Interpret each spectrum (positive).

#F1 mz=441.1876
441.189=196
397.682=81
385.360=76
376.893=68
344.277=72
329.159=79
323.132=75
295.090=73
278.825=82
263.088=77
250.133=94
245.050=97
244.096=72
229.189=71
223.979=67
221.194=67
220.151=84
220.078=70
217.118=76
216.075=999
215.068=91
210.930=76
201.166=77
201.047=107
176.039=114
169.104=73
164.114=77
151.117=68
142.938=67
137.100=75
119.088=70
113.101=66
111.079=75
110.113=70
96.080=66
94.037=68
Best ion formula, uncertain: C23H30NaO7+. Confidence 0.52. It comes off at 517 s.
Peak assignments: m/z 217.118 C12H18NaO2+ | m/z 295.090 C16H16NaO4+ (loss of C7H14O3) | m/z 441.189 precursor
Candidates for C23H30O7 [M+Na]+, with the chance of each: CC=Cc1cc(OC)c(OC(C)C(O)c2cc(OC)c(OC)c(OC)c2)c(OC)c1 (30%) | C=CCc1cc(OC)c(OC(C)C(O)c2cc(OC)c(OC)c(OC)c2)c(OC)c1 (8%) | not listed (62%)

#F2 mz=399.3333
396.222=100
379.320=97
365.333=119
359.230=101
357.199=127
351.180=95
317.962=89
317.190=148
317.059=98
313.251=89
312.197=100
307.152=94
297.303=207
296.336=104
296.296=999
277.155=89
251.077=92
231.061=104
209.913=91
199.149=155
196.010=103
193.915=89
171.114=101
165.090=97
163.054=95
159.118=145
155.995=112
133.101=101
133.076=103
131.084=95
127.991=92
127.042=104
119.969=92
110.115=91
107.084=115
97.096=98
Ranked ion formulas (unconfirmed): C26H43N2O+ 0.08. It comes off at 541 s.

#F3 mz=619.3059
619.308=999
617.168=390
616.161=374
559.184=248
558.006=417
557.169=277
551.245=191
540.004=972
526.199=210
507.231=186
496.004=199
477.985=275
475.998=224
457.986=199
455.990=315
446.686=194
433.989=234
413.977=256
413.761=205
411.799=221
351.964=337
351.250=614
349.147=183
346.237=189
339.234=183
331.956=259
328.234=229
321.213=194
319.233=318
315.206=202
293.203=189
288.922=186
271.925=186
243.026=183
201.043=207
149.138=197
Neutral losses: C5H8 to 551.245. By mass alone: 149.138 C5H17N4O+. It comes off at 618 s.

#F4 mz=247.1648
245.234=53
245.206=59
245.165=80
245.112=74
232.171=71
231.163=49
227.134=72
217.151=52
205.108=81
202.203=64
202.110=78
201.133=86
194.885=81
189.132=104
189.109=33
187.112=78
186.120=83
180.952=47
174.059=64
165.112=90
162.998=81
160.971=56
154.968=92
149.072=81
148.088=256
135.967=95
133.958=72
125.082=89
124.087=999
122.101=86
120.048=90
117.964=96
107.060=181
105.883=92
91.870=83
Possibly a dimer of the ion at 124.087. Ranked ion formulas (unconfirmed): C11H23N2O4+ 0.16. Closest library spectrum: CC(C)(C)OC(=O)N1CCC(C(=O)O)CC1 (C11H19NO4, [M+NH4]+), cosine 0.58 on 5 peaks; too weak to name it. It comes off at 834 s.

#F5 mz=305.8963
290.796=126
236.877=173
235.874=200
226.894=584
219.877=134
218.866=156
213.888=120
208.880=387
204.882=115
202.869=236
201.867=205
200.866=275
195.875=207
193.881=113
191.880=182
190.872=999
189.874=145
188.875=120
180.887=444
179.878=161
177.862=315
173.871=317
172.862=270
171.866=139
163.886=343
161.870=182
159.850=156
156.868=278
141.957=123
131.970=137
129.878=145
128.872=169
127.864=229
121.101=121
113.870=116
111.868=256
Reads as inorganic or metal-containing ion. Confidence 0.80. It comes off at 989 s.

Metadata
Sample origin: Homo sapiens
Instrument: maXis
Study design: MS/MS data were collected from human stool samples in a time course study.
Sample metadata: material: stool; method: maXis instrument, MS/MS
Project: Human Stool Study from Human Stool
